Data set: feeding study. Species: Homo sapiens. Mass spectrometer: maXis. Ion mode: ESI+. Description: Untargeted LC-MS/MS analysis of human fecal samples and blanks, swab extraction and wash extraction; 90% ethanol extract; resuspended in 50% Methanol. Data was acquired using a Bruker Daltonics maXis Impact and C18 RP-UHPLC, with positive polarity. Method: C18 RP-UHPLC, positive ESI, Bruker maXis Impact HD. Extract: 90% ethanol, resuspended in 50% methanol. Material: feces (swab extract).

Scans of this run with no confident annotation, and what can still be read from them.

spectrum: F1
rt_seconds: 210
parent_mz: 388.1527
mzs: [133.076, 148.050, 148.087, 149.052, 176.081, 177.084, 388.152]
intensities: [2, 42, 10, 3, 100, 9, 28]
label: [null, "C7H6N3O+", null, null, "C9H10N3O+", null, "C19H23ClN5O2+ precursor"]
Result: Tentatively 4'-hydroxytrazodone, O=c1n(CCCN2CCN(c3ccc(O)c(Cl)c3)CC2)nc2ccccn12 (C19H22ClN5O2, [M+H]+). Estimated probability 0.63.
Structure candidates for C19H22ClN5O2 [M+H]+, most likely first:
  4'-hydroxytrazodone, O=c1n(CCCN2CCN(c3ccc(O)c(Cl)c3)CC2)nc2ccccn12 (63%)
  O=c1n(CCC[N+]2([O-])CCN(c3cccc(Cl)c3)CC2)nc2ccccn12 (4%)
  none of these (33%)

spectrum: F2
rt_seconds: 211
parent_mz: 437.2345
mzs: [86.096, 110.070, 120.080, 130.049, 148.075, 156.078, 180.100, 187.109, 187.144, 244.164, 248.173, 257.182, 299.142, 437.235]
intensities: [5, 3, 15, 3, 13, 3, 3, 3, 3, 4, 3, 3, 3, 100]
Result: By mass alone: 86.096 C5H12N+. Commonly read as 86.096 (leucine or isoleucine immonium), though other structures fit. No confident formula. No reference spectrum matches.

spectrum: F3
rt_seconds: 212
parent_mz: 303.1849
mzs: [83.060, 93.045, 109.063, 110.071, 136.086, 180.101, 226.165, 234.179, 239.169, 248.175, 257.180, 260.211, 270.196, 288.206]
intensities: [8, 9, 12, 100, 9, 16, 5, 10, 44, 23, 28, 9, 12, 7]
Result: Losses from the precursor: CH2O2 to 257.180, CH2O2 + H2O to 239.169. No confident formula. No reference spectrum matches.

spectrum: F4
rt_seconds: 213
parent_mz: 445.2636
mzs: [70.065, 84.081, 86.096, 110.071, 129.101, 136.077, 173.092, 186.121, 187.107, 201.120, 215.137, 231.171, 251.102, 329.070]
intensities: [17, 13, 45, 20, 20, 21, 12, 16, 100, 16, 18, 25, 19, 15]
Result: By mass alone: 86.096 C5H12N+, 84.081 C5H10N+, 70.065 C4H8N+. Commonly read as 86.096 (leucine or isoleucine immonium), 70.065 (proline immonium), though other structures fit. No confident formula. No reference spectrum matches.

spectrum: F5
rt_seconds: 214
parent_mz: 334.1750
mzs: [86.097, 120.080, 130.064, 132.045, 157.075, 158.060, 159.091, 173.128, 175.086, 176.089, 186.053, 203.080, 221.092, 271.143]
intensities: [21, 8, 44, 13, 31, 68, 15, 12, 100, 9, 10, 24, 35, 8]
label: ["C5H12N+", "C8H10N+", "C9H8N+", "C8H6NO+", "C10H9N2+ (loss of C7H15NO4)", "C10H8NO+ (loss of C7H16N2O3)", "C10H11N2+ (loss of C7H13NO4)", "C8H17N2O2+ (loss of C9H7NO2)", "C10H11N2O+ (loss of C7H13NO3)", null, "C11H8NO2+ (loss of C6H16N2O2)", "C11H11N2O2+ (loss of C6H13NO2)", "C11H13N2O3+ (loss of C6H11NO)", "C16H19N2O2+ (loss of CH5NO2)"]
Result: C17H24N3O4+; most likely C17H23N3O4 as [M+H]+. No structure assigned. Estimated probability 0.78.
Structure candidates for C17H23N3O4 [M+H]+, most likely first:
  CC(C)CC(NC(=O)C(N)CC1C(=O)Nc2ccccc21)C(=O)O (11%)
  CC(C)CC(N)C(=O)NC(CC1C(=O)Nc2ccccc21)C(=O)O (in silico) (4%)
  none of these (85%)

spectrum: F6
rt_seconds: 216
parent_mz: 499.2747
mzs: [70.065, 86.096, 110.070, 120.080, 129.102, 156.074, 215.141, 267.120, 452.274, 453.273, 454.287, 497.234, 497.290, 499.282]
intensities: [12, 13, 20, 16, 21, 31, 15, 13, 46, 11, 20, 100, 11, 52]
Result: Losses from the precursor: CH2O2 to 453.273. By mass alone: 86.096 C5H12N+, 70.065 C4H8N+. No confident formula. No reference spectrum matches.

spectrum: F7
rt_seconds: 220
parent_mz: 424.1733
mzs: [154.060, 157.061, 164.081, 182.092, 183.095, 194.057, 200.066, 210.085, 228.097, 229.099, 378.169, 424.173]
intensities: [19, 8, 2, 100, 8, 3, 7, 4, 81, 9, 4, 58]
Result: Tentative formulas, best first: C16H30N3O8S+, score 0.11. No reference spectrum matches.

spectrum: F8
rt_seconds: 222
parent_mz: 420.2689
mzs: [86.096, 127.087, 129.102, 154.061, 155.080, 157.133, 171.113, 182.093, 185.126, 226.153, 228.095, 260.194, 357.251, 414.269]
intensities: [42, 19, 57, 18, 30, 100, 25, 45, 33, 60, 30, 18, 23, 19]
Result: By mass alone: 86.096 C5H12N+. Commonly read as 86.096 (leucine or isoleucine immonium), though other structures fit. No confident formula. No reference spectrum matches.

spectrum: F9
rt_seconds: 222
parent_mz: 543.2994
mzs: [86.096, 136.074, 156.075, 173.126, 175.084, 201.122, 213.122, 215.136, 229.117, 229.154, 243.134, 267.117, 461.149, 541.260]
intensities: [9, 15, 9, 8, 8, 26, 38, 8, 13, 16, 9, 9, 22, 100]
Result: Tentative composition C24H47O13+. A better scan would help confirm this. Much of the strong signal is not assigned to this ion.

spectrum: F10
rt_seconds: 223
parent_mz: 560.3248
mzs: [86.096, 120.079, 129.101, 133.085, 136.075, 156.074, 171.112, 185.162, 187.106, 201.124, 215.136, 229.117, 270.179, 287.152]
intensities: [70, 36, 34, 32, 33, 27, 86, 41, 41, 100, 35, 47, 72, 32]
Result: Tentative composition C24H50NO13+. A better scan would help confirm this.

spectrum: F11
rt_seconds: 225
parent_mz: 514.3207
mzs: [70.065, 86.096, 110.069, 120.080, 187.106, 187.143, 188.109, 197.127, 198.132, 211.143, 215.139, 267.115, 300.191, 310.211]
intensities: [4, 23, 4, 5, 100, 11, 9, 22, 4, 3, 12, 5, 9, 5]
label: ["C4H8N+", "C5H12N+", "C5H8N3+", "C8H10N+", "C8H15N2O3+", "C9H19N2O2+", null, null, null, null, "C10H19N2O3+", null, "C14H26N3O4+", null]
Result: Tentative composition C24H44N5O7+. Estimated probability 0.67.

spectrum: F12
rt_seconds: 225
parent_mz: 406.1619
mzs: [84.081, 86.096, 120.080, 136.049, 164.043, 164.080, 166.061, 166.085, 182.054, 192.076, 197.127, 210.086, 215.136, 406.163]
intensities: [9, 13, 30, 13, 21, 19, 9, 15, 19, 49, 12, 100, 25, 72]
label: ["C5H10N+", "C5H12N+", "C8H10N+", "C6H6N3O+", "C7H6N3O2+", "C8H10N3O+", null, null, "C7H8N3O3+", "C9H10N3O2+", "C10H17N2O2+", null, null, "C19H25ClN5O3+ precursor"]
Result: Tentative composition C19H25ClN5O3+. Estimated probability 0.56.
Structure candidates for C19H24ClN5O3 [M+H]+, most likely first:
  O=c1n(CCCN2CCN(c3cccc(Cl)c3)CC2)nc2n1C=CC(O)C2O (23%)
  none of these (77%)

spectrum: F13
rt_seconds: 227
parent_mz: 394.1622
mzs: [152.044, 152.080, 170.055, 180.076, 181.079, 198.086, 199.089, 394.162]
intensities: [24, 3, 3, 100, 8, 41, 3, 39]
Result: Tentative formulas, best first: C15H28N3O7S+, score 0.15. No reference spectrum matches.

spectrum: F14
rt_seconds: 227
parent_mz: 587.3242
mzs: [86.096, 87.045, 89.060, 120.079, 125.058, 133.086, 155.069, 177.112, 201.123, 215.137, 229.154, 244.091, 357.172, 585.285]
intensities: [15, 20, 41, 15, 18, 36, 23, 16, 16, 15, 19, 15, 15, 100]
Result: By mass alone: 89.060 C4H9O2+, 87.045 C4H7O2+, 86.096 C5H12N+. Commonly read as 89.060 (polyethylene glycol unit), though other structures fit. No confident formula. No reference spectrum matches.

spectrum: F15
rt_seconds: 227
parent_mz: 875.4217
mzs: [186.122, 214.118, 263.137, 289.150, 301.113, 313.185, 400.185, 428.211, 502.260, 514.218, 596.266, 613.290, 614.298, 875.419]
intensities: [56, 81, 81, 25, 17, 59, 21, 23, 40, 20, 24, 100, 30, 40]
label: [null, "C9H16N3O3+", null, null, null, null, null, null, null, null, null, null, null, "C39H59N10O13+ precursor"]
Result: Tentative composition C39H59N10O13+. Estimated probability 0.58.

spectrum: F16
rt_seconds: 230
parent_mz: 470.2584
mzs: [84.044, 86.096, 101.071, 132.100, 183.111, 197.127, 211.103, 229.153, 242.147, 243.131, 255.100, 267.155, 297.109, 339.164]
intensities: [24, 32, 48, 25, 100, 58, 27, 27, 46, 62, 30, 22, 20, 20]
label: ["C4H6NO+", "C5H12N+", "C4H9N2O+", null, "C9H15N2O2+", "C10H17N2O2+", "C5H15N4O5+", "C11H21N2O3+", null, null, "C16H15O3+", "C10H23N2O6+", null, "C15H23N4O5+ (loss of C6H13NO2)"]
Result: C21H36N5O7+; most likely C21H35N5O7 as [M+H]+. No structure assigned. Estimated probability 0.80.
Structure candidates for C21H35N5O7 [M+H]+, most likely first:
  CC(C)CC(NC(=O)C(CCC(N)=O)NC(=O)C(NC(=O)C1CCC(=O)N1)C(C)C)C(=O)O (in silico) (8%)
  CCC(C)C(NC(=O)C(CCC(N)=O)NC(=O)C(NC(=O)C1CCC(=O)N1)C(C)C)C(=O)O (in silico) (7%)
  none of these (85%)

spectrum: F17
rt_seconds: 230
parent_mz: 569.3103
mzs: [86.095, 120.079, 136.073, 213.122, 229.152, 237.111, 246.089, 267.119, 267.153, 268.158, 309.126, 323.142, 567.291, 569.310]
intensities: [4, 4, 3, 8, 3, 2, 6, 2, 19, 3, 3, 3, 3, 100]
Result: By mass alone: 86.095 C5H12N+. Commonly read as 86.095 (leucine or isoleucine immonium), though other structures fit. No confident formula. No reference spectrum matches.

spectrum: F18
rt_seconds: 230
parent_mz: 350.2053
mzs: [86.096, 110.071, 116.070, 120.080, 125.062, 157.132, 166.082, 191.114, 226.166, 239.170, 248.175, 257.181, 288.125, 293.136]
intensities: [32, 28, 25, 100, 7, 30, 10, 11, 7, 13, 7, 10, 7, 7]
label: ["C5H12N+", "C5H8N3+", "C5H10NO2+", "C8H10N+", null, "C8H17N2O+ (loss of C10H11NO3)", "C4H12N3O4+ (loss of C14H16)", null, null, null, "C14H22N3O+ (loss of C4H6O3)", null, null, null]
Result: [M+H]+ of C18H27N3O4; a weak lead is Ala-Leu-Phe, CC(C)CC(NC(=O)C(C)N)C(=O)NC(Cc1ccccc1)C(=O)O or something close to it. Estimated probability 0.51.
Structure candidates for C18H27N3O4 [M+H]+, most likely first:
  Leu-Ala-Phe, CC(C)CC(N)C(=O)NC(C)C(=O)NC(Cc1ccccc1)C(=O)O (10%)
  Ala-Phe-Leu, CC(C)CC(NC(=O)C(Cc1ccccc1)NC(=O)C(C)N)C(=O)O (8%)
  Ala-Leu-Phe, CC(C)CC(NC(=O)C(C)N)C(=O)NC(Cc1ccccc1)C(=O)O (8%)
  Ala-Phe-Ile, CCC(C)C(NC(=O)C(Cc1ccccc1)NC(=O)C(C)N)C(=O)O (4%)
  Ala-Ile-Phe, CCC(C)C(NC(=O)C(C)N)C(=O)NC(Cc1ccccc1)C(=O)O (3%)
  none of these (67%)

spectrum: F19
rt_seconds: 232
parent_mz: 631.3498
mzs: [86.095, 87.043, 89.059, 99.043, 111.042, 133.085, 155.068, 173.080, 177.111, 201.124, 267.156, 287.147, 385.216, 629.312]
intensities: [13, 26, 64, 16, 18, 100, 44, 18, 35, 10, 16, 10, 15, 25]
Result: By mass alone: 89.059 C4H9O2+, 87.043 C4H7O2+, 86.095 C5H12N+. Commonly read as 89.059 (polyethylene glycol unit), though other structures fit. No confident formula. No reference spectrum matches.

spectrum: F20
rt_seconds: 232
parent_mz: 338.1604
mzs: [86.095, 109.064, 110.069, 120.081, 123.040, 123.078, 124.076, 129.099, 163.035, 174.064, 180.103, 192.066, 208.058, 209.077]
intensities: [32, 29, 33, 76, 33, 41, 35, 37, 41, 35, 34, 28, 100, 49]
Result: By mass alone: 86.095 C5H12N+. No confident formula. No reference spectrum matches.

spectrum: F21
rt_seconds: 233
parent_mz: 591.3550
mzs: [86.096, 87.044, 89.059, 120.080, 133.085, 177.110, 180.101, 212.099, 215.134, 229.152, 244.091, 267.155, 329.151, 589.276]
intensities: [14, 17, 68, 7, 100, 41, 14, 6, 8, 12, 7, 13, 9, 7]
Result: By mass alone: 89.059 C4H9O2+, 87.044 C4H7O2+, 86.096 C5H12N+. Commonly read as 89.059 (polyethylene glycol unit), though other structures fit. No confident formula. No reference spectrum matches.

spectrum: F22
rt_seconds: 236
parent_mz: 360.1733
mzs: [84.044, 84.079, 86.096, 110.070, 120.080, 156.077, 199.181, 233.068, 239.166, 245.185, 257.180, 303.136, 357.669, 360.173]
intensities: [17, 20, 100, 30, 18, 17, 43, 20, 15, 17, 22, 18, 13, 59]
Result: By mass alone: 86.096 C5H12N+, 84.079 C5H10N+. Commonly read as 86.096 (leucine or isoleucine immonium), 84.079 (lysine or pipecolate immonium), though other structures fit. No confident formula. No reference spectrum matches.

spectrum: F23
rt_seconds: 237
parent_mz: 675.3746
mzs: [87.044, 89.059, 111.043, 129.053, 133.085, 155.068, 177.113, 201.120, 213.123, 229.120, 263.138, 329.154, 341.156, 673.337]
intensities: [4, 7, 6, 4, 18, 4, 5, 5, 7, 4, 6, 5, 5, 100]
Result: Tentative composition C30H59O16+. Another ion of the same compound would help confirm this. Much of the strong signal is not assigned to this ion.

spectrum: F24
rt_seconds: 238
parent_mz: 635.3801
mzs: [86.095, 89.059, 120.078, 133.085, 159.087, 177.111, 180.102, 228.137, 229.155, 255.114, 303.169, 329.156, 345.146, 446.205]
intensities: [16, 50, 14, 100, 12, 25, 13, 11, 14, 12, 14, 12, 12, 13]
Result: By mass alone: 89.059 C4H9O2+, 86.095 C5H12N+. Commonly read as 89.059 (polyethylene glycol unit), 86.095 (leucine or isoleucine immonium), though other structures fit. No confident formula. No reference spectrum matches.

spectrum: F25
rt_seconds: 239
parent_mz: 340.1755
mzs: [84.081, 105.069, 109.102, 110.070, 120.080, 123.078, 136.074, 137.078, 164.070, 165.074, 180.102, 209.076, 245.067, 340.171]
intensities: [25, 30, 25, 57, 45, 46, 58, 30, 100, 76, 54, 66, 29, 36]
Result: By mass alone: 109.102 C8H13+, 84.081 C5H10N+. Commonly read as 84.081 (lysine or pipecolate immonium), though other structures fit. No confident formula. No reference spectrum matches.

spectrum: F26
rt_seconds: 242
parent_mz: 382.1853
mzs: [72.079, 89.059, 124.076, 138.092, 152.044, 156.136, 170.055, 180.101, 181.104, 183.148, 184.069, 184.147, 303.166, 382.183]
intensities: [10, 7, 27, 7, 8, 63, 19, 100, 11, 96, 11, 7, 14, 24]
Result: By mass alone: 89.059 C4H9O2+, 72.079 C4H10N+. No confident formula. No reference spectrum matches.

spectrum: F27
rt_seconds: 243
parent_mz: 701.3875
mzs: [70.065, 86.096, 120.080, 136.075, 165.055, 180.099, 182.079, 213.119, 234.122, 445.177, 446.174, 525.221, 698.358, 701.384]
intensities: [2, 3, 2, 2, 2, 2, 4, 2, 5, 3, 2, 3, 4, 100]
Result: By mass alone: 86.096 C5H12N+, 70.065 C4H8N+. Commonly read as 86.096 (leucine or isoleucine immonium), 70.065 (proline immonium), though other structures fit. Tentative formulas, best first: C38H52F3N4O5+, score 0.23. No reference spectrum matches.

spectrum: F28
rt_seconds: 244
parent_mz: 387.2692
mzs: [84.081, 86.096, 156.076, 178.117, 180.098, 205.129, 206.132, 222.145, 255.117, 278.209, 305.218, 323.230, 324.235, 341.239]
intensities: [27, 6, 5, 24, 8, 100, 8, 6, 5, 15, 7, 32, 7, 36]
label: ["C5H10N+", "C5H12N+", "C6H10N3O2+", null, "C8H15NNaO2+", "C10H18N2NaO+ (loss of C10H18N2O)", null, "C11H21NNaO2+ (loss of C9H15N3)", null, null, "C16H30N2NaO2+ (loss of C4H6N2)", null, null, null]
Result: Composition C20H36N4NaO2+; not identified further. A better scan would help confirm this. Estimated probability 0.94.

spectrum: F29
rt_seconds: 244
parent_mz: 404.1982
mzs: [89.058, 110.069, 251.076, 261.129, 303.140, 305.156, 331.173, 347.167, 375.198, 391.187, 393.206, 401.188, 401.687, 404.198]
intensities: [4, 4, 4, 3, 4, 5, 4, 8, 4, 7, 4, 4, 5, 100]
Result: By mass alone: 89.058 C4H9O2+. Commonly read as 89.058 (polyethylene glycol unit), though other structures fit. No confident formula. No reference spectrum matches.
